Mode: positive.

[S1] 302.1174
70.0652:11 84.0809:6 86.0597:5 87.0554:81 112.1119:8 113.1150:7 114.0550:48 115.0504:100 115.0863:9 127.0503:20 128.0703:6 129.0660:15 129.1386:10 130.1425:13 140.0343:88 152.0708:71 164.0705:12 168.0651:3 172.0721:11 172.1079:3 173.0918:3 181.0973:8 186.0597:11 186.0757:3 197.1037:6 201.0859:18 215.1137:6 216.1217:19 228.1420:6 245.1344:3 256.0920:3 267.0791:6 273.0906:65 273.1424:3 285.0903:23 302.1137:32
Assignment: Ion C12H20N3O4S+, likely [M+H]+ of C12H19N3O4S; structure open. Class: Pyridines and derivatives. This scan alone may not settle the call. The spectrum may be mixed. RT 9.8 min. Energy setting: 30.
Peak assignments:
302.1137 C12H20N3O4S+ precursor
285.0903 C12H17N2O4S+ (loss of NH3)
273.0906 C11H17N2O4S+ (loss of CH3N)
181.0973 C9H13N2O2+ (loss of C3H7NO2S)
172.0721 C6H10N3O3+ (loss of C6H10OS)
164.0705 C9H10NO2+ (loss of C3H10N2O2S)
152.0708 C8H10NO2+ (loss of C4H10N2O2S)
140.0343 C6H6NO3+ (loss of C6H14N2OS)
129.1386 C7H17N2+ (loss of C5H3NO4S)
129.0660 C5H9N2O2+ (loss of C7H11NO2S)
128.0703 C6H10NO2+ (loss of C6H10N2O2S)
127.0503 C5H7N2O2+ (loss of C7H13NO2S)
115.0863 C5H11N2O+ (loss of C7H9NO3S)
115.0504 C4H7N2O2+ (loss of C8H13NO2S)
114.0550 C5H8NO2+ (loss of C7H12N2O2S)
112.1119 C7H14N+ (loss of C5H6N2O4S)
87.0554 C3H7N2O+
86.0597 C4H8NO+
84.0809 C5H10N+
70.0652 C4H8N+

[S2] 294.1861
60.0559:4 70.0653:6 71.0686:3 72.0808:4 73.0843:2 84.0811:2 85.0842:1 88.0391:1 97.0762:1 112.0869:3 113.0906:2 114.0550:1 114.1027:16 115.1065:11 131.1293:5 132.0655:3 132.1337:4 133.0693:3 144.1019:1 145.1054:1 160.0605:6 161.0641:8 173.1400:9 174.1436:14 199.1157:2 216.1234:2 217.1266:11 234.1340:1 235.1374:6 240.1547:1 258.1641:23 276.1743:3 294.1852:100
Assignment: Best ion formula, uncertain: C11H25N4O5+. The selected precursor is its M+1 isotope peak. RT 9.8 min. Energy setting: 30.

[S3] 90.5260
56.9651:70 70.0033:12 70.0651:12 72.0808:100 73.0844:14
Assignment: Not annotated. RT 10.3 min. Energy setting: 30.

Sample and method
Sample origin: Arabidopsis thaliana
MS platform: Thermo Q Exactive HF hybrid Orbitrap
Run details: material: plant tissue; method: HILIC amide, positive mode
Project: Arabidopsis Nit1 knockout metabolomics
